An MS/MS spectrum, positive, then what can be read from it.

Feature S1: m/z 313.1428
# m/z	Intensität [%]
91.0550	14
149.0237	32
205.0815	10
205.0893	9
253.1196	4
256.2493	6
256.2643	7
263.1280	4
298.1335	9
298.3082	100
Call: Ion formula probably C19H21O4+. A better scan would help confirm this. Much of the strong signal is not assigned to this ion. Retention time: 3.4 min.

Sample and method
Source: Mus musculus
Preparation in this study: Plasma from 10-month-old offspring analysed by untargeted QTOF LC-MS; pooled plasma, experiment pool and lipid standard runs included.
Time: 10 months
Treatment: maternal control diet, no BPA
Material: plasma
Dataset: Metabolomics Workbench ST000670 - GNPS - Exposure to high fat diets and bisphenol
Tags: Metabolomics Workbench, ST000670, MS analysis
